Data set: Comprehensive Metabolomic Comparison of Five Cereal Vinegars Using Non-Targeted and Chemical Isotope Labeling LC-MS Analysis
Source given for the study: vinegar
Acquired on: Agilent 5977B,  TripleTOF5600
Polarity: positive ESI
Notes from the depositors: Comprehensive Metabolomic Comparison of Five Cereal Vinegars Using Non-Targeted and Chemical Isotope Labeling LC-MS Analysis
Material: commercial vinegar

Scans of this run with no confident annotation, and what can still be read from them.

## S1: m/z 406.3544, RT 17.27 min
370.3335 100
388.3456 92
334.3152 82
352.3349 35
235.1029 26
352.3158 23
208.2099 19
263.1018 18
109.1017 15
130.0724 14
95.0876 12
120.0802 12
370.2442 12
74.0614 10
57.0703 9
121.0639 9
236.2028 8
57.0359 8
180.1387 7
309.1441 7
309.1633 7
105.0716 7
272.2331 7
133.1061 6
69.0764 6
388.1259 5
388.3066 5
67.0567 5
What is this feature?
Ion formula probably C22H48NO5+. This scan alone may not settle the call.

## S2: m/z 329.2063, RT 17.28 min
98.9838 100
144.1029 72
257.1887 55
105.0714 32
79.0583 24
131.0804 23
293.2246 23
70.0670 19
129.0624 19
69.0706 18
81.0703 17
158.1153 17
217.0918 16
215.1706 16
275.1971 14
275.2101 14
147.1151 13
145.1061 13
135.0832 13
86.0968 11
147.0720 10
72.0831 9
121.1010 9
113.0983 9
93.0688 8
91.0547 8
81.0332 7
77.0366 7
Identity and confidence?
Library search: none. Formula: undetermined. Low-mass fragments fit 144.1029 C7H14NO2+, 121.1010 C9H13+, 91.0547 C7H7+, 86.0968 C5H12N+, 81.0703 C6H9+, 69.0706 C5H9+.

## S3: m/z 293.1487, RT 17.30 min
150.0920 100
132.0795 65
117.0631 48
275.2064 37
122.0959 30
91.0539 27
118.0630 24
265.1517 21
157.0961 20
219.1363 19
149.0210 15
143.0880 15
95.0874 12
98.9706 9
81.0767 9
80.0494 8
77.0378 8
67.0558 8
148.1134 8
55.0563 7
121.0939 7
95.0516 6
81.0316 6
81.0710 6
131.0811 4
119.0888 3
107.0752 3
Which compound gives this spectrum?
Ion formula probably C15H21N2O4+.

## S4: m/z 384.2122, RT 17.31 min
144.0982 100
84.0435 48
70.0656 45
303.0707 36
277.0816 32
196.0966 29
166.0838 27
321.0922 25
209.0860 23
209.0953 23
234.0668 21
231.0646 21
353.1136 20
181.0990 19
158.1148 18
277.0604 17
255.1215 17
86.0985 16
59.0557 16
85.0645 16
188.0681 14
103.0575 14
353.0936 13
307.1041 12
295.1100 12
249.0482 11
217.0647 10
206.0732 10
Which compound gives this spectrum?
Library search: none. Formula: undetermined. Low-mass fragments fit 70.0656 C4H8N+. Often a marker: 70.0656 (proline immonium); isomers are possible.

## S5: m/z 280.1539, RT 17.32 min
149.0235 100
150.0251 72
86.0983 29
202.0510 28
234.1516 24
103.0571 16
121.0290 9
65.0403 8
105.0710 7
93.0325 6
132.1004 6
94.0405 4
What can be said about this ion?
Ion formula probably C15H22NO4+.

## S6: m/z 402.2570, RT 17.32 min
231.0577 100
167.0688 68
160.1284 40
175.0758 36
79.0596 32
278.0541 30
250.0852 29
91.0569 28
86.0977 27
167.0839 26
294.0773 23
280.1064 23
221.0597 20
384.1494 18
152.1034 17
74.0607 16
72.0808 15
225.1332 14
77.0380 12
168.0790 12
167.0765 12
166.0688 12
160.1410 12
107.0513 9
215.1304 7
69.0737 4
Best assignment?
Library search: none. Formula: undetermined. Low-mass fragments fit 74.0607 C3H8NO+, 72.0808 C4H10N+.

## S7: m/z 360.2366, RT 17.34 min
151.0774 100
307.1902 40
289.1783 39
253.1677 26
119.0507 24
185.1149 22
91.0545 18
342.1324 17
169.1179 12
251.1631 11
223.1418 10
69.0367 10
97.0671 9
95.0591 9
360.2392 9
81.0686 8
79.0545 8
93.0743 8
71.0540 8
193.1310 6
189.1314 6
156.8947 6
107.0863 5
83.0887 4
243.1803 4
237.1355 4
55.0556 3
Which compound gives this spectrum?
Ion formula probably C18H34NO6+. This spectrum alone may not be enough to confirm it.

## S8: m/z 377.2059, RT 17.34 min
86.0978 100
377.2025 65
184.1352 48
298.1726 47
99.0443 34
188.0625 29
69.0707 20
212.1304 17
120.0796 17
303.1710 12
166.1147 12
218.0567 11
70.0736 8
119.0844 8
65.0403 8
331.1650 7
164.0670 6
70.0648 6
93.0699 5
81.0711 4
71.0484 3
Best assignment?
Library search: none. Formula: undetermined. Low-mass fragments fit 70.0648 C4H8N+, 69.0707 C5H9+.

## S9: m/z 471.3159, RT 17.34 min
86.0979 100
340.2243 68 C17H30N3O4+
227.1397 67 C11H19N2O3+
245.1897 48 C17H25O+
453.1498 33
227.1668 33 C16H21N+•
245.1809 22
290.1876 21 C18H26O3+•
453.2204 20
435.1493 19
169.0684 16
158.0654 16
199.1795 15 C11H23N2O+
199.1343 13 C11H19O3+
178.0957 12
351.1288 12
293.1014 11
238.1013 5
What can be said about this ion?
Ion C23H43N4O6+, likely [M+H]+ of C23H42N4O6; structure open.
Ranked candidates for C23H42N4O6 [M+H]+: CCC(C)C(NC(=O)C(NC(=O)C1CC(O)CN1C(=O)C(N)CC(C)C)C(C)CC)C(=O)O (in silico) 0.17; not listed 0.83

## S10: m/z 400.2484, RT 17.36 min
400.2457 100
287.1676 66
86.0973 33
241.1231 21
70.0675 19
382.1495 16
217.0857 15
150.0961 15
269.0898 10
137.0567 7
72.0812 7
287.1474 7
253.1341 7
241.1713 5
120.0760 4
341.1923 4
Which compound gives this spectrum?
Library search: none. Formula: undetermined. Low-mass fragments fit 86.0973 C5H12N+, 72.0812 C4H10N+. Often a marker: 86.0973 (leucine or isoleucine immonium); isomers are possible.

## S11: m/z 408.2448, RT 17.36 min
408.2460 100 C19H35N3NaO5+ (precursor)
295.1625 41 C13H24N2NaO4+
196.0943 13
372.2516 9 C18H34N3O5+ (loss of CHNa)
390.2680 7
249.1577 4 C12H22N2NaO2+
346.1881 3
96.0450 3 C5H6NO+
140.0719 3 C7H10NO2+
216.1033 3 C13H14NO2+
380.1616 3
152.1074 3 C9H14NO+
180.1071 2
390.1530 2
86.0951 2
152.1173 2
122.0597 2
205.0961 1
What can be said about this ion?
Ion formula probably C19H35N3NaO5+. This ion alone may not settle the call.

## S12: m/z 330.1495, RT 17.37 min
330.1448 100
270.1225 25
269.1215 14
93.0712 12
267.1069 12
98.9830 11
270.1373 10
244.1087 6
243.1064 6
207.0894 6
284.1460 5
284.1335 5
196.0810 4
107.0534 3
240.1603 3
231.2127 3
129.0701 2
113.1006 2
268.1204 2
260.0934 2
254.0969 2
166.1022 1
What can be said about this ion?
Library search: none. Formula: undetermined. Precursor loses CH2O2 to 284.1460. Low-mass fragments fit 129.0701 C10H9+.

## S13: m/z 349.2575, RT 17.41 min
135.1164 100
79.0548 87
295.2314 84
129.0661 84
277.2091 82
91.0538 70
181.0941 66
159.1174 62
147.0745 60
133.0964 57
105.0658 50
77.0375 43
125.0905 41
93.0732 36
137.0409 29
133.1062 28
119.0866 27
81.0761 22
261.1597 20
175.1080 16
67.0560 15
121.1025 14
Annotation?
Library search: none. Formula: undetermined. Low-mass fragments fit 159.1174 C12H15+, 135.1164 C10H15+, 133.0964 C5H13N2O2+, 119.0866 C9H11+, 91.0538 C7H7+, 79.0548 C6H7+. Often a marker: 91.0538 (benzyl or tropylium); isomers are possible.

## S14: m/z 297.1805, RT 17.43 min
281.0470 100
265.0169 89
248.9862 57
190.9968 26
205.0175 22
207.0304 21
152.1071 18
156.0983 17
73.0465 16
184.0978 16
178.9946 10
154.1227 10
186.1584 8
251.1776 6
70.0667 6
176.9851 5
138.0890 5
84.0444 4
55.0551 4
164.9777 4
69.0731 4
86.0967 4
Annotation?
Likely siloxane background ion.

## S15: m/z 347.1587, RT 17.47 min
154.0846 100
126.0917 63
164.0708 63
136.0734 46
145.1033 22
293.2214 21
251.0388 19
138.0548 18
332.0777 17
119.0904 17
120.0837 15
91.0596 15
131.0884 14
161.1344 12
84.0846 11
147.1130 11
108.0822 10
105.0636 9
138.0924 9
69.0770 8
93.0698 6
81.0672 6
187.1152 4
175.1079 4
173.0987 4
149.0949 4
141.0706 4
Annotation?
Ion formula probably C18H23N2O5+. This scan alone may not settle the call.

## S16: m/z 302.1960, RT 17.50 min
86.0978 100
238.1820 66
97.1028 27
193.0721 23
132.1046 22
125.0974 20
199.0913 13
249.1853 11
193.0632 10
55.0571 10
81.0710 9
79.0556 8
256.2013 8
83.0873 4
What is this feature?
Ion formula probably C15H28NO5+. This spectrum alone may not be enough to confirm it.

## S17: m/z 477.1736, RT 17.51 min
167.0699 100 C9H11O3+
181.0491 83 C9H9O4+
245.0851 75 C7H17O9+
233.0819 29 C13H13O4+
417.1560 26 C22H25O8+ (loss of C2H4O2)
399.1432 19 C22H23O7+ (loss of C2H6O3)
218.0553 19
263.0961 18
459.1721 17
175.0799 17
387.1396 16
374.2014 12
346.1064 12 C18H18O7+•
86.1006 12
477.1800 10 C24H29O10+ (precursor)
107.0551 10
368.1017 9
200.0523 9
355.1167 9 C20H19O6+
235.0936 7
123.0430 7 C7H7O2+
431.2178 7
79.0552 6 C6H7+
367.1236 6
152.0458 6
337.0999 6
307.0992 6
77.0428 4
What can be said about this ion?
Ion formula probably C24H29O10+.
Ranked candidates for C24H28O10 [M+H]+: COc1cc(C2OC(c3cc(OC)c4c(c3)OCO4)C(CO)C2COC(C)=O)cc(OC)c1O 0.18; COc1cc(C2OC(c3cc(OC)c4c(c3)OCO4)C(COC(C)=O)C2CO)cc(OC)c1O 0.11; not listed 0.71

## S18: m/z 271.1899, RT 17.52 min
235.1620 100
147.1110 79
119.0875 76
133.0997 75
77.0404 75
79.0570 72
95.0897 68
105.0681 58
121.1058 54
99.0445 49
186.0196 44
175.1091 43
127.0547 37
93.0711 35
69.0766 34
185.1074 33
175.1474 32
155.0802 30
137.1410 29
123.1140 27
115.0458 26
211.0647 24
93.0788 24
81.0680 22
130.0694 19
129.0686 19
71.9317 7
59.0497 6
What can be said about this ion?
Ion formula probably C15H27O4+. Some main peaks are unassigned, so the spectrum may be mixed.

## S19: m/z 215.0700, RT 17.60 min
115.0558 100
141.0704 90 C11H9+ (loss of C2H2O3)
144.0578 88 C10H8O+•
121.0298 34
169.0653 31 C12H9O+ (loss of CH2O2)
91.0560 28
128.0627 25 C10H8+•
157.0659 25 C11H9O+ (loss of C2H2O2)
159.0821 19
186.0701 18
116.0629 18 C9H8+•
77.0415 17
65.0405 16
127.0532 16 C10H7+ (loss of C3H4O3)
131.0857 15 C10H11+ (loss of C3O3)
197.0598 15 C13H9O2+ (loss of H2O)
131.0485 14 C9H7O+ (loss of C4H4O2)
187.0699 14
139.0537 14 C11H7+ (loss of C2H4O3)
215.0681 13 C13H11O3+ (precursor)
107.0509 13
158.0716 13 C11H10O+•
168.0620 13
145.0682 12
94.0435 11
151.0529 11
129.0692 10 C10H9+ (loss of C3H2O3)
119.0517 9
Annotation?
Ion C13H11O3+, likely [M+H]+ of C13H10O3; structure open.
